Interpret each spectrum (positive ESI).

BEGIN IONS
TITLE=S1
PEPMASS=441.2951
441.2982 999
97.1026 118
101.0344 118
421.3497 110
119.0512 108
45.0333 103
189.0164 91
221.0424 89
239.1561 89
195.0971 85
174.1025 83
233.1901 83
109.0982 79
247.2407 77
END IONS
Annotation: Ion formula probably C26H42NaO4+. RT 1611 s.

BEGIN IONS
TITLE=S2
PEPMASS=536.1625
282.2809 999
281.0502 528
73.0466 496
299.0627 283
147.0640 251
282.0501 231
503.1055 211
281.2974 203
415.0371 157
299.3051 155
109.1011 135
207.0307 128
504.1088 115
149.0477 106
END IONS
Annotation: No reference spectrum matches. Formula: undetermined. By mass alone: 109.1011 C8H13+. RT 1611 s.

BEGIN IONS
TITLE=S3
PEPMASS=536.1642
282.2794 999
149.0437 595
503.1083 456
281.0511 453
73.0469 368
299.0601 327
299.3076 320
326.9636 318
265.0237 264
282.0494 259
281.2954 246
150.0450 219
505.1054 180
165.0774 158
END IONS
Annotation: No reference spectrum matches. Formula: undetermined. RT 1612 s.

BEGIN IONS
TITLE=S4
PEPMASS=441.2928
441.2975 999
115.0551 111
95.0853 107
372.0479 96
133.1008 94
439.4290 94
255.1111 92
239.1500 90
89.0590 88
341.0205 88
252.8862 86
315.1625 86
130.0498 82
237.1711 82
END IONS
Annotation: Ion formula probably C26H42NaO4+. This scan alone may not settle the call. RT 1614 s.

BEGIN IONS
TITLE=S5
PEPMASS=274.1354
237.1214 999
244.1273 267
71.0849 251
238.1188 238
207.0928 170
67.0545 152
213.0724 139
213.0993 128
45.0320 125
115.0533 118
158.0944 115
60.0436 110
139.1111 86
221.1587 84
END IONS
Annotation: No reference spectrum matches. Formula: undetermined. By mass alone: 71.0849 C5H11+, 67.0545 C5H7+, 60.0436 C2H6NO+. RT 1618 s.

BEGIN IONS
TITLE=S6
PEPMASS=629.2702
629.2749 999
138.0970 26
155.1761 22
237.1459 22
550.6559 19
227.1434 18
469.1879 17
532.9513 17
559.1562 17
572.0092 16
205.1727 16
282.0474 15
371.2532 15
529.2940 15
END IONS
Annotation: Ion formula probably C36H38N4NaO5+. Another ion of the same compound would help confirm this. RT 1619 s.

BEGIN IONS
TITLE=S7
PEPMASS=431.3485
167.0695 999 C9H11O3+
431.3512 556 C28H47O3+ (precursor)
151.0740 535 C9H11O2+
57.0697 369 C4H9+
71.0860 356 C5H11+
207.1039 287
189.0909 171 C12H13O2+
137.0605 162 C8H9O2+
95.0842 158 C7H11+
165.0908 152 C10H13O2+
202.0997 146 C13H14O2+•
165.0540 136 C9H9O3+
83.0877 133
168.0729 133
END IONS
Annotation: Ion formula probably C28H47O3+. RT 1620 s.
Candidates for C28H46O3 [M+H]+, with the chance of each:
- CC(=CCC1=C(O)C(C)=C(C)C(=O)C1=O)CCCC(C)CCCC(C)CCCC(C)C: 9%
- CC1=C(C)C2=C(CCC(C)(CCCC(C)CCCC(C)CCCC(C)C)O2)C(=O)C1=O: 7%
- COC1=C(CC=C(C)CCCC(C)CCCC(C)CCCC(C)C)C(=O)C(C)=CC1=O: 4%
- Cc1c(O)cc2c(c1C)OC(C)(CCCC(C)CCCC(C)CCCC(C)C)CC2=O: 3%
- not listed: 77%

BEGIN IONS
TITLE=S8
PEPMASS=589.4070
177.0547 999 C10H9O3+
589.4097 159 C35H57O7+ (precursor)
145.0283 141 C9H5O2+
178.0561 60
71.0862 55 C5H11+
176.9799 52
486.1349 50
162.0307 47
233.0831 46
179.1463 42
532.2510 42
79.0637 40
95.0855 40
189.0536 39
END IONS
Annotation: Ion formula probably C35H57O7+. RT 1620 s.
Candidates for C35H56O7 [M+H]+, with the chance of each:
- COc1cc(C=CC(=O)OCC2COC(=O)CCCCCCCCCCCCCCCCCCCCCO2)ccc1O: 40%
- not listed: 60%

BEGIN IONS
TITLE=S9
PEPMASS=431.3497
167.0696 999 C9H11O3+
431.3523 980 C28H47O3+ (precursor)
151.0731 641
165.0540 429 C9H9O3+
137.0602 348 C8H9O2+
57.0701 304 C4H9+
71.0863 204 C5H11+
165.0903 202 C10H13O2+
161.0957 170 C11H13O+
149.0568 160
207.1033 158
119.0849 146 C9H11+
179.1007 146
85.1000 143 C6H13+
END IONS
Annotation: Ion formula probably C28H47O3+. RT 1621 s.

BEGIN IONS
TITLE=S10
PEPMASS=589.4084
177.0546 999 C10H9O3+
145.0283 361 C9H5O2+
589.4119 237 C35H57O7+ (precursor)
178.0558 119
69.0716 85
174.2270 62
117.9584 59
303.3036 50 C22H39+
81.0699 46 C6H9+
83.0875 44
71.0483 42 C4H7O+
175.1095 42
153.1272 40 C10H17O+
97.1000 38
END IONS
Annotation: Likely formula C35H56O7 ([M+H]+, ion C35H57O7+). RT 1621 s.
Candidates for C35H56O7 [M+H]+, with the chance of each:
- COc1cc(C=CC(=O)OCC2COC(=O)CCCCCCCCCCCCCCCCCCCCCO2)ccc1O: 28%
- not listed: 72%

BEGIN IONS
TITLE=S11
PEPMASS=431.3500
431.3513 999 C28H47O3+ (precursor)
167.0690 917 C9H11O3+
71.0855 346 C5H11+
165.0899 275 C10H13O2+
85.1009 272 C6H13+
81.0688 228 C6H9+
137.0602 219 C8H9O2+
151.0737 191
189.0900 183 C12H13O2+
149.0562 178
57.0711 145
152.0785 140
263.1671 127
168.0731 117
END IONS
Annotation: Likely formula C28H46O3 ([M+H]+, ion C28H47O3+). RT 1621 s.
Candidates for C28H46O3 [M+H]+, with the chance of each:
- CC(=CCC1=C(O)C(C)=C(C)C(=O)C1=O)CCCC(C)CCCC(C)CCCC(C)C: 9%
- Cc1c(O)cc2c(c1C=O)OC(C)(CCCC(C)CCCC(C)CCCC(C)C)CC2: 6%
- Cc1c(O)cc2c(c1C)OC(C)(CCCC(C)CCCC(C)CCCC(C)C)CC2=O: 6%
- CC1=C(C)C2=C(CCC(C)(CCCC(C)CCCC(C)CCCC(C)C)O2)C(=O)C1=O: 5%
- not listed: 74%

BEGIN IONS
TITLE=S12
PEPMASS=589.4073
177.0549 999 C10H9O3+
145.0276 287 C9H5O2+
589.4161 233
178.0589 76
95.0836 56
153.0538 47 C8H9O3+
97.0658 42 C6H9O+
91.8835 39
149.0627 39
153.0905 39
133.0925 37
115.1135 35
243.1729 35
143.1038 32
END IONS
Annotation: Likely formula C35H56O7 ([M+H]+, ion C35H57O7+). RT 1621 s.
Candidates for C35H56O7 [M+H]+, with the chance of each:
- COc1cc(C=CC(=O)OCC2COC(=O)CCCCCCCCCCCCCCCCCCCCCO2)ccc1O: 40%
- not listed: 60%

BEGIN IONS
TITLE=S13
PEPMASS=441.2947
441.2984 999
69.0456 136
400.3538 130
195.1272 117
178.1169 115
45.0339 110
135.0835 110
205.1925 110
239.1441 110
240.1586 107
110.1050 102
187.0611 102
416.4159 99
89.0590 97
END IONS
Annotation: Ion formula probably C26H42NaO4+. This scan alone may not settle the call. RT 1622 s.

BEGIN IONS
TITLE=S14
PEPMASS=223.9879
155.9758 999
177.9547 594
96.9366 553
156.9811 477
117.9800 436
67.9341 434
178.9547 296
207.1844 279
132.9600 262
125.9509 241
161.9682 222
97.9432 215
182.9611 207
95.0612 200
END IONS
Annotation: Reads as inorganic or metal-containing ion. This scan alone may not settle the call. RT 1632 s.

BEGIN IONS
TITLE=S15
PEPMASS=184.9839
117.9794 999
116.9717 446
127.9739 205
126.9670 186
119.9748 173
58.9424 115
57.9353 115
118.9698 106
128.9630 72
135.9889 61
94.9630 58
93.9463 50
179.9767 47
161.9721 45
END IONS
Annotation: Reads as inorganic or metal-containing ion. RT 1632 s.

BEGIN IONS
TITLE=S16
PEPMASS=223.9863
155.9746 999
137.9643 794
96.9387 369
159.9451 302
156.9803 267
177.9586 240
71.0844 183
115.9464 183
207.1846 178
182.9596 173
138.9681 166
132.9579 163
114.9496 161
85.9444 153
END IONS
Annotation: Reads as inorganic or metal-containing ion. This scan alone may not settle the call. RT 1633 s.

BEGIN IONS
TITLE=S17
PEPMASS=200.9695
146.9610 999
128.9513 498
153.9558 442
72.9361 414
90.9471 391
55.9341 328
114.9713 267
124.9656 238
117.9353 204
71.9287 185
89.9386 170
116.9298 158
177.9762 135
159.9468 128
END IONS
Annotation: Reads as inorganic or metal-containing ion. RT 1642 s.

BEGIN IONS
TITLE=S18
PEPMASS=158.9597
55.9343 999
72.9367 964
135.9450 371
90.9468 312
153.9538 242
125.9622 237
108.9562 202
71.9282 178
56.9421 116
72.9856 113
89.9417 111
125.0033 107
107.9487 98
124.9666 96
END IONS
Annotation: Reads as inorganic or metal-containing ion. RT 1642 s.

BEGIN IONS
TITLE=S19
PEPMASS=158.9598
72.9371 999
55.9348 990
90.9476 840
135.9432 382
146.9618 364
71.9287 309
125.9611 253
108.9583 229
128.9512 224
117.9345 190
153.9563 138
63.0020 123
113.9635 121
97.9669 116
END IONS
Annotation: Reads as inorganic or metal-containing ion. RT 1642 s.

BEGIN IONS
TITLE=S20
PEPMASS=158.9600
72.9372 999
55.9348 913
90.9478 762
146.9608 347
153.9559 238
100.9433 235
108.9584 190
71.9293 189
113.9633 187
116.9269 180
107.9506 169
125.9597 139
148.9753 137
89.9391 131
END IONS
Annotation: Reads as inorganic or metal-containing ion. RT 1643 s.

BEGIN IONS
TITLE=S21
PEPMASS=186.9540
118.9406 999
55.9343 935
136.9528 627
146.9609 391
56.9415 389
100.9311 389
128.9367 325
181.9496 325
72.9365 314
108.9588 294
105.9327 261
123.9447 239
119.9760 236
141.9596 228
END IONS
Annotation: Reads as inorganic or metal-containing ion. This scan alone may not settle the call. RT 1644 s.

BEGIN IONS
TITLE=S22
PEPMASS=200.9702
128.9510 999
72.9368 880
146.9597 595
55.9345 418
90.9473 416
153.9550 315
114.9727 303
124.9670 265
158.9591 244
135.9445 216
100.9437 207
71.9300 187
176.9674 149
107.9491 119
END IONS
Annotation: Reads as inorganic or metal-containing ion. RT 1644 s.

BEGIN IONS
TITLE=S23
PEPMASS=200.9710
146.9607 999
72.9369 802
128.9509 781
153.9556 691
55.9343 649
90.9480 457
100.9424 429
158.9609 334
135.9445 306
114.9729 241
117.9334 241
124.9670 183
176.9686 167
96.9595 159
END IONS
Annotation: Reads as inorganic or metal-containing ion. RT 1645 s.

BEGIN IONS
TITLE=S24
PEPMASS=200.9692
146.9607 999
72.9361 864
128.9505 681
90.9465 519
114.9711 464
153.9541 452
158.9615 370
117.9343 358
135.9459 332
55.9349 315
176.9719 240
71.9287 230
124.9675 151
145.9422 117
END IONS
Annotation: Reads as inorganic or metal-containing ion. RT 1645 s.

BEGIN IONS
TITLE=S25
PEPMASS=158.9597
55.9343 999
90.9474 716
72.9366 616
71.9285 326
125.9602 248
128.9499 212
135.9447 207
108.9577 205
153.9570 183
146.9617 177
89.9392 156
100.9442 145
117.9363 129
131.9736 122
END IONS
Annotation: Reads as inorganic or metal-containing ion. RT 1646 s.

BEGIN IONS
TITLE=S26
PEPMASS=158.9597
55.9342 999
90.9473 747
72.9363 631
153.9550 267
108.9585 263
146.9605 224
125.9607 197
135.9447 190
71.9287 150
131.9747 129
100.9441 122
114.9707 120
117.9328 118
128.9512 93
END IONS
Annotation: Reads as inorganic or metal-containing ion. RT 1646 s.

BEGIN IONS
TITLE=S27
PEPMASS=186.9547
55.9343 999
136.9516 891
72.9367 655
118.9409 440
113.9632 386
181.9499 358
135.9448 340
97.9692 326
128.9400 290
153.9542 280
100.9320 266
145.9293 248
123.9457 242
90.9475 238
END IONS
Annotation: Reads as inorganic or metal-containing ion. RT 1648 s.

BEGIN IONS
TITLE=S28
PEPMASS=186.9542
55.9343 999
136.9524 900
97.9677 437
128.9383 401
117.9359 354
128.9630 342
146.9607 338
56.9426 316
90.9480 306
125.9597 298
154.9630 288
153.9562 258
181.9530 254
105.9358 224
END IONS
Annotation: Reads as inorganic or metal-containing ion. RT 1650 s.

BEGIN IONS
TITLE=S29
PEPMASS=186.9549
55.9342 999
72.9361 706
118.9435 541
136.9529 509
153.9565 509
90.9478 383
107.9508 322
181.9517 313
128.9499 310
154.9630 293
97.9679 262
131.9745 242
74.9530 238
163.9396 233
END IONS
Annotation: Reads as inorganic or metal-containing ion. RT 1651 s.

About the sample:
Species: Nepenthes x ventrata
Mass spectrometer: Bruker Daltonics maXis series
Preparation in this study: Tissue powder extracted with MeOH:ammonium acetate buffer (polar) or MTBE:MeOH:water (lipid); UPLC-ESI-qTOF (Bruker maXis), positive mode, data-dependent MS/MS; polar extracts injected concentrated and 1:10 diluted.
Method: diluted 1:10 injection, positive mode
Extract: polar (methanol buffer)
Time: 72 h
Treatment: fed Drosophila melanogaster
Material: leaf blade
Study: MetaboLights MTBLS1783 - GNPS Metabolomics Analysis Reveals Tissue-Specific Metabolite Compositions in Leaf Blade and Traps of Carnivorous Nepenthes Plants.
Tags: GNPS Metabolomics MetaboLights
